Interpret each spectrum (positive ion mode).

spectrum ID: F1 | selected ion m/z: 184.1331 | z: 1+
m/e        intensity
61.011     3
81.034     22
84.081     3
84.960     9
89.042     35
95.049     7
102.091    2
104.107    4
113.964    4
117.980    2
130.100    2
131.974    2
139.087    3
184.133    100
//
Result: Best ion formula, uncertain: C10H18NO2+. This scan alone may not settle the call. tR 36 s.

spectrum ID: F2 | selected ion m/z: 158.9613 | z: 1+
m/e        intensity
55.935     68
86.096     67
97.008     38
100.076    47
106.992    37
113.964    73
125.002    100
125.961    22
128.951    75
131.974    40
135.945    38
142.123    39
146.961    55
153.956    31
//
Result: Likely inorganic or metal-containing ion. Confidence 0.80. tR 36 s.

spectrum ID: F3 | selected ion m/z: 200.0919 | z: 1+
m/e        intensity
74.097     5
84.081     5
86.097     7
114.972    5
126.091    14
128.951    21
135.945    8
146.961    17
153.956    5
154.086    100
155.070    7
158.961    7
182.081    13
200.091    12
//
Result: Best ion formula, uncertain: C9H14NO4+. Confidence 0.88. tR 36 s.
Peak formulas, by exact mass: 84.081: C5H10N+; 86.097: C5H12N+; 126.091: C7H12NO+ (C2H2O3 lost); 154.086: C8H12NO2+ (CH2O2 lost); 155.070: C8H11O3+ (CH3NO lost); 182.081: C9H12NO3+ (H2O lost); 200.091: precursor

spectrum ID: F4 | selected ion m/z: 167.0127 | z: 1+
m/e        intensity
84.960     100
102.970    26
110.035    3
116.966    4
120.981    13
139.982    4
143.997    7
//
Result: Likely inorganic or metal-containing ion. Confidence 0.80. tR 37 s.

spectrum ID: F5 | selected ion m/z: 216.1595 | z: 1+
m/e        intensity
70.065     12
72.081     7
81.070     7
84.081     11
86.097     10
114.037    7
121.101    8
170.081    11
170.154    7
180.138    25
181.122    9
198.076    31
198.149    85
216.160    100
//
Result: Ion C11H22NO3+, likely [M+H]+ of C11H21NO3; structure open. Confidence 0.82. tR 38 s.
Peak formulas, by exact mass: 70.065: C4H8N+; 72.081: C4H10N+; 81.070: C6H9+; 84.081: C5H10N+; 86.097: C5H12N+; 121.101: C9H13+ (C2H9NO3 lost); 170.154: C10H20NO+ (CH2O2 lost); 180.138: C11H18NO+ (2 H2O lost); 181.122: C11H17O2+ (H2O + NH3 lost); 198.149: C11H20NO2+ (H2O lost); 216.160: precursor

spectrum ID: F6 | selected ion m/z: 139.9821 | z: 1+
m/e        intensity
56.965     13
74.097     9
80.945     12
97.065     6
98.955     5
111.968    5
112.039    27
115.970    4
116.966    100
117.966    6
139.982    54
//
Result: Likely inorganic or metal-containing ion. This scan alone may not settle the call. Confidence 0.78. tR 38 s.

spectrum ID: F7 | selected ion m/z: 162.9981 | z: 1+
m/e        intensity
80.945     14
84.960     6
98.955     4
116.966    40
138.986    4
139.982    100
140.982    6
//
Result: Likely inorganic or metal-containing ion. Confidence 0.80. tR 38 s.

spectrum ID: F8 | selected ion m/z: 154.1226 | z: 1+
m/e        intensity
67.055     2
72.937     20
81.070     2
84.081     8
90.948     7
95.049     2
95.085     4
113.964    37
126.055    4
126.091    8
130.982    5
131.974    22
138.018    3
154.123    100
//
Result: Ion formula C9H16NO+; adduct and structure open. This scan alone may not settle the call. tR 39 s.

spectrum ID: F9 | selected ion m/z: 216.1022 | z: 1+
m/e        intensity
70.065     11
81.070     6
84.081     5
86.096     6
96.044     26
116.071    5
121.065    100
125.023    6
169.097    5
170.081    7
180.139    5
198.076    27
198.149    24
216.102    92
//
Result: Ion C13H14NO2+, likely [M+H]+ of C13H13NO2; structure open. Confidence 0.74. tR 39 s.
Candidates for C13H14NO2 [M]+, with the chance of each: Oc1ccc(CC[n+]2cccc(O)c2)cc1 (in silico) (19%); none of these (81%)
Peak formulas, by exact mass: 70.065: C4H8N+; 81.070: C6H9+; 84.081: C5H10N+; 96.044: C5H6NO+; 116.071: C5H10NO2+; 121.065: C8H9O+ (C5H5NO lost); 216.102: precursor

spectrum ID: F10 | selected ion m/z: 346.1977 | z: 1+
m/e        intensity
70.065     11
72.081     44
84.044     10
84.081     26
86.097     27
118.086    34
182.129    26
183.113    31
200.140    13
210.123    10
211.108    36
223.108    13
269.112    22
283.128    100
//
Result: Best ion formula, uncertain: C15H28N3O6+. Confidence 0.82. tR 40 s.
Peak formulas, by exact mass: 70.065: C4H8N+; 72.081: C4H10N+; 84.044: C4H6NO+; 84.081: C5H10N+; 86.097: C5H12N+; 118.086: C5H12NO2+; 182.129: C9H16N3O+; 183.113: C9H15N2O2+; 200.140: C9H18N3O2+; 210.123: C10H16N3O2+; 211.108: C10H15N2O3+; 269.112: C12H17N2O5+ (C3H11NO lost); 283.128: C13H19N2O5+ (C2H9NO lost)

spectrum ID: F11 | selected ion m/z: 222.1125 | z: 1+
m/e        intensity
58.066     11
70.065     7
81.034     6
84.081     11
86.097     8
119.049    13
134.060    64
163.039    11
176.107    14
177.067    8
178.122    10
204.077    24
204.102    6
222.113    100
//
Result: Ion C12H16NO3+, likely [M+H]+ of C12H15NO3; structure open. Confidence 0.82. tR 40 s.
Peak formulas, by exact mass: 58.066: C3H8N+; 70.065: C4H8N+; 81.034: C5H5O+; 84.081: C5H10N+; 86.097: C5H12N+; 119.049: C8H7O+; 134.060: C8H8NO+ (C4H8O2 lost); 163.039: C9H7O3+ (C3H9N lost); 176.107: C11H14NO+ (CH2O2 lost); 178.122: C11H16NO+ (CO2 lost); 204.102: C12H14NO2+ (H2O lost); 222.113: precursor

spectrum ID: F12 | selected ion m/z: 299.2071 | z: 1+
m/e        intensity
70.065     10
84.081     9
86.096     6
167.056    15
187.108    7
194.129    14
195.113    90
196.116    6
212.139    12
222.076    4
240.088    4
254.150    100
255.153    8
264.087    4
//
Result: Best ion formula, uncertain: C14H27N4O3+. Confidence 0.70. tR 41 s.
Peak formulas, by exact mass: 70.065: C4H8N+; 84.081: C5H10N+; 86.096: C5H12N+; 187.108: C8H15N2O3+; 194.129: C10H16N3O+; 195.113: C10H15N2O2+; 212.139: C10H18N3O2+ (C4H9NO lost); 254.150: C12H20N3O3+ (C2H7N lost)

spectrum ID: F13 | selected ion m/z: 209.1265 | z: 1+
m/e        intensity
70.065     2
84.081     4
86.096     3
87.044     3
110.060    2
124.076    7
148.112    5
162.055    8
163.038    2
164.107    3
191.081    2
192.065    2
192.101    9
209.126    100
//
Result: Ion formula C9H18N2NaO2+; adduct and structure open. This ion alone may not settle the call. tR 42 s.

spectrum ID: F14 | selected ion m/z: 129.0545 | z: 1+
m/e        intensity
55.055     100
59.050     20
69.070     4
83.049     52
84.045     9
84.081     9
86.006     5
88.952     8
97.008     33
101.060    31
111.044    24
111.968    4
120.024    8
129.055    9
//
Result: Ion C6H9O3+, likely [M+H]+ of C6H8O3; structure open. Confidence 0.79. tR 43 s.
Candidates for C6H8O3 [M+H]+, with the chance of each: Oxepane-2,7-dione, O=C1CCCCC(=O)O1 (14%); none of these (86%)
Peak formulas, by exact mass: 55.055: C4H7+ (C2H2O3 lost); 59.050: C3H7O+ (C3H2O2 lost); 83.049: C5H7O+ (CH2O2 lost); 101.060: C5H9O2+ (CO lost); 111.044: C6H7O2+ (H2O lost); 129.055: precursor

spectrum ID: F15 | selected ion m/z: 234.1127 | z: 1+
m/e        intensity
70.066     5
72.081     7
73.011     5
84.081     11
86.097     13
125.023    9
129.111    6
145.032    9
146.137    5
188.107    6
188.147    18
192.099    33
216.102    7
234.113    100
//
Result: Best ion formula, uncertain: C13H16NO3+. tR 43 s.

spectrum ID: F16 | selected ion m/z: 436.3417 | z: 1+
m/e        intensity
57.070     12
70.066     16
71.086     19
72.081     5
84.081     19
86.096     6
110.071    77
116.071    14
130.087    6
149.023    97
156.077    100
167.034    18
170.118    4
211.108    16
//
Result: Ion C26H46NO4+, likely [M+NH4]+ of C26H42O4; structure open. Class: Benzene and substituted derivatives. This scan alone may not settle the call. Confidence 0.87. tR 44 s.
Candidates for C26H42O4 [M+NH4]+, with the chance of each: Dinonyl phthalate, CCCCCCCCCOC(=O)c1ccccc1C(=O)OCCCCCCCCC (10%); Octyl decyl phthalate, CCCCCCCCCCOC(=O)c1ccccc1C(=O)OCCCCCCCC (5%); 1-O-heptyl 2-O-undecyl benzene-1,2-dicarboxylate, CCCCCCCCCCCOC(=O)c1ccccc1C(=O)OCCCCCCC (3%); bis(2-ethylheptyl) benzene-1,2-dicarboxylate, CCCCCC(CC)COC(=O)c1ccccc1C(=O)OCC(CC)CCCCC (3%); none of these (79%)
Peak formulas, by exact mass: 57.070: C4H9+; 71.086: C5H11+; 149.023: C8H5O3+; 167.034: C8H7O4+

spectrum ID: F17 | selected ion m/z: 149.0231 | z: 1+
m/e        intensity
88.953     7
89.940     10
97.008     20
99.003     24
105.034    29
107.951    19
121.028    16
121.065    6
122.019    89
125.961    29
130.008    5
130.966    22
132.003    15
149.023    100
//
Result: Best ion formula, uncertain: C8H5O3+. This spectrum alone may not be enough to confirm it. tR 65 s.

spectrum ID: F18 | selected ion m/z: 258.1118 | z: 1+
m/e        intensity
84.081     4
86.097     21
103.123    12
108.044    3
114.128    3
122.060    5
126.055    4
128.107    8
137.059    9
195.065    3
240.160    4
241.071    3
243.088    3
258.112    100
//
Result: Best ion formula, uncertain: C15H16NO3+. This scan alone may not settle the call. tR 67 s.

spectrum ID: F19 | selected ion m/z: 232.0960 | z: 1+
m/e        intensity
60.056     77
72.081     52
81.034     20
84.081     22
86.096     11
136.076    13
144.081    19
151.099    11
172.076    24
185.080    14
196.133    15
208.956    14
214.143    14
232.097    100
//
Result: Best ion formula, uncertain: C13H14NO3+. This scan alone may not settle the call. Confidence 0.69. tR 67 s.
Peak formulas, by exact mass: 81.034: C5H5O+; 84.081: C5H10N+; 136.076: C8H10NO+ (C5H4O2 lost); 144.081: C10H10N+ (C3H4O3 lost); 172.076: C11H10NO+ (C2H4O2 lost); 232.097: precursor

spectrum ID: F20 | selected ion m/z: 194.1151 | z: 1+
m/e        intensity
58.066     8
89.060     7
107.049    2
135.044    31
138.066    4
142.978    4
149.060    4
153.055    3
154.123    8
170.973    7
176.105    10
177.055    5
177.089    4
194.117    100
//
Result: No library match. No formula scored well. Neutral losses: NH3 to 177.089, H2O to 176.105. Low-mass fragments fit 154.123 C9H16NO+, 138.066 C6H8N3O+, 89.060 C4H9O2+, 58.066 C3H8N+. tR 67 s.

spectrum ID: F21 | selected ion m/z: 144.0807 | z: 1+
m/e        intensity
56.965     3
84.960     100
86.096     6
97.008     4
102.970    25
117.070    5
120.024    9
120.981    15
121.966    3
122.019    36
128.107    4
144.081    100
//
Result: Best ion formula, uncertain: C10H10N+. Some main peaks are unassigned, so the spectrum may be mixed. tR 68 s.

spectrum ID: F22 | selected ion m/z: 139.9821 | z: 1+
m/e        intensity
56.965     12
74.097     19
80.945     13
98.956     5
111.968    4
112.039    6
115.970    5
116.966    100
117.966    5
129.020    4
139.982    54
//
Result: Likely inorganic or metal-containing ion. This scan alone may not settle the call. Confidence 0.78. tR 69 s.

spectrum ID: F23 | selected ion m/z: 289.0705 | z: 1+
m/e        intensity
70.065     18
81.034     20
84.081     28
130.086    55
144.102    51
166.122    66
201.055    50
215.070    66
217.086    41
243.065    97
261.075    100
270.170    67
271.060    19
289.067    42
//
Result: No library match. No formula scored well. Neutral losses: H2O to 271.060, CO to 261.075, CH2O2 to 243.065, C2H2O3 to 215.070. Low-mass fragments fit 144.102 C7H14NO2+, 130.086 C6H12NO2+, 84.081 C5H10N+, 81.034 C5H5O+, 70.065 C4H8N+. tR 69 s.

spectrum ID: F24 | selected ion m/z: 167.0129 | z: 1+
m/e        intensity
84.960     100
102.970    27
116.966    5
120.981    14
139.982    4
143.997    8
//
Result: Likely inorganic or metal-containing ion. Confidence 0.80. tR 70 s.

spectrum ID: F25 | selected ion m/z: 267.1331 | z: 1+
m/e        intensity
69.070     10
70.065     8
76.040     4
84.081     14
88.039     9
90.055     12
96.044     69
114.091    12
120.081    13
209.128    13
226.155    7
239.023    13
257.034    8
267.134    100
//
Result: Ion C13H19N2O4+, likely [M+H]+ of C13H18N2O4; structure open. Confidence 0.80. tR 70 s.
Peak formulas, by exact mass: 69.070: C5H9+; 70.065: C4H8N+; 76.040: C2H6NO2+; 84.081: C5H10N+; 88.039: C3H6NO2+; 90.055: C3H8NO2+; 96.044: C5H6NO+; 114.091: C6H12NO+; 120.081: C8H10N+; 209.128: C11H17N2O2+ (C2H2O2 lost); 267.134: precursor

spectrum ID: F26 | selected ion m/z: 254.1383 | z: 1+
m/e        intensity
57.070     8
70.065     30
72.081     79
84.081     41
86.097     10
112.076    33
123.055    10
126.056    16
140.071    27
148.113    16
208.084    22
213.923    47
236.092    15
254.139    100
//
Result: Best ion formula, uncertain: C13H20NO4+. Confidence 0.55. tR 71 s.
Peak formulas, by exact mass: 57.070: C4H9+; 70.065: C4H8N+; 72.081: C4H10N+; 84.081: C5H10N+; 86.097: C5H12N+; 112.076: C6H10NO+; 126.056: C6H8NO2+; 140.071: C7H10NO2+; 148.113: C10H14N+; 254.139: precursor

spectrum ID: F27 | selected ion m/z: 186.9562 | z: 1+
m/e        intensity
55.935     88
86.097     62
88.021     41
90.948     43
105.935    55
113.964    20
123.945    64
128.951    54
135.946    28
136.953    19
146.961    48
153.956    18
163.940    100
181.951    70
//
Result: Likely inorganic or metal-containing ion. Confidence 0.80. tR 72 s.

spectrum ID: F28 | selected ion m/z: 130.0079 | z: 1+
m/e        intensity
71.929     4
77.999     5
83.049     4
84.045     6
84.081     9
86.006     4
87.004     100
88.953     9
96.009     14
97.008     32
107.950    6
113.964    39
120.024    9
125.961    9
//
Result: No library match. No formula scored well. tR 72 s.

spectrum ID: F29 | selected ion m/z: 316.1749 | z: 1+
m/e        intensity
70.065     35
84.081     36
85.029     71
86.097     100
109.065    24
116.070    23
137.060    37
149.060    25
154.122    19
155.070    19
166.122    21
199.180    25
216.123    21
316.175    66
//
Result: Best ion formula, uncertain: C15H26NO6+. This ion alone may not settle the call. Confidence 0.89. tR 73 s.
Peak formulas, by exact mass: 70.065: C4H8N+; 84.081: C5H10N+; 85.029: C4H5O2+; 86.097: C5H12N+; 109.065: C7H9O+; 116.070: C5H10NO2+; 137.060: C8H9O2+; 149.060: C9H9O2+; 154.122: C9H16NO+; 155.070: C8H11O3+; 166.122: C10H16NO+; 216.123: C10H18NO4+; 316.175: precursor

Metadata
Species: Homo sapiens
Mass spectrometer: Q Exactive
Run details: material: stool; method: C18 RP UHPLC positive, Q Exactive; treatment: stored dry (no buffer)
Project: Neurogerm Core buffer-stored samples.
